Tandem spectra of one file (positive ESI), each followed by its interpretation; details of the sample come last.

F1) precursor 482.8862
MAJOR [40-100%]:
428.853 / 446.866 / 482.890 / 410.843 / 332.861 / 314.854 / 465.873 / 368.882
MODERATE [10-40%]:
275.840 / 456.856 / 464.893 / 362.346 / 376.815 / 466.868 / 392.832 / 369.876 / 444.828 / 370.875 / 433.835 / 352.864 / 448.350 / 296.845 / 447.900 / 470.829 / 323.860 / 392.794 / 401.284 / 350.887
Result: Neutral losses: 2 H2O to 446.866, 3 H2O to 428.853. Retention time: 1.9 min.

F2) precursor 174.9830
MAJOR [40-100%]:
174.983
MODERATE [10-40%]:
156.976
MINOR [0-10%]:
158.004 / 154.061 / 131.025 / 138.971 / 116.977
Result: Likely inorganic or metal-containing ion. This scan alone may not settle the call. Retention time: 1.9 min.

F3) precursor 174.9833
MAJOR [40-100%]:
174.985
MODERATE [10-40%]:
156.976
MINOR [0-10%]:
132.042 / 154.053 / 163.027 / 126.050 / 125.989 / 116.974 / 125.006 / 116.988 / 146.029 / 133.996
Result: Likely inorganic or metal-containing ion. This scan alone may not settle the call. Retention time: 1.9 min.

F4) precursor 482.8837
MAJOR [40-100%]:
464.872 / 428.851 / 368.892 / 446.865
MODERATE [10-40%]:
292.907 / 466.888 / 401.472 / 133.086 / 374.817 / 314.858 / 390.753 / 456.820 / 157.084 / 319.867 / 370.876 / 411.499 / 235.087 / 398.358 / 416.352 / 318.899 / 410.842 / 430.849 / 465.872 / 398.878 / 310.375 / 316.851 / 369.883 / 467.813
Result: Neutral losses: H2O to 464.872, 2 H2O to 446.865, 3 H2O to 428.851. Retention time: 1.9 min.

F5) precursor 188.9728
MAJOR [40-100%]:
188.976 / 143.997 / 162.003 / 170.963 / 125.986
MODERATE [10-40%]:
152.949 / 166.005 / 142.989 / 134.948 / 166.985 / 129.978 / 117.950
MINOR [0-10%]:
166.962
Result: Likely inorganic or metal-containing ion. Retention time: 1.9 min.

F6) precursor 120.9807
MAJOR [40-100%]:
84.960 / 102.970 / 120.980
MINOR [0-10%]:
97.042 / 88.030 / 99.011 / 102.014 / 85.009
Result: Likely inorganic or metal-containing ion. This scan alone may not settle the call. Retention time: 1.9 min.

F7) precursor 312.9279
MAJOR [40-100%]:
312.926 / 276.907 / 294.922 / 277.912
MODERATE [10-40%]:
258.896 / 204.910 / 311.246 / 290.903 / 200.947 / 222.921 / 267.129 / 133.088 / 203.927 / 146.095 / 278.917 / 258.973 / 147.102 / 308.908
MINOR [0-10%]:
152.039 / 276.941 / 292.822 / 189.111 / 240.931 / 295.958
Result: Neutral losses: 2 H2O to 276.907, 3 H2O to 258.896. Retention time: 1.9 min.

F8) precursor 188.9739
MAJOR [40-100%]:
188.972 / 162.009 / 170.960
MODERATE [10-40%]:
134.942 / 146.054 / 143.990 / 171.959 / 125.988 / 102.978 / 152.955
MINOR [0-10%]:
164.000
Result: Likely inorganic or metal-containing ion. Retention time: 1.9 min.

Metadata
Sample origin: Homo sapiens
Mass spectrometer: maXis
Preparation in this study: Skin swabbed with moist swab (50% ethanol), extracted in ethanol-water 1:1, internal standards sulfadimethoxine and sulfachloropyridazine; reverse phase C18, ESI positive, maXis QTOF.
Sample metadata: method: C18 reverse phase, ESI positive, maXis; clinical group: healthy; material: facial skin swab; extract: ethanol-water 1:1
Study: Shiseido skin samples
Tags: skin, beauty products
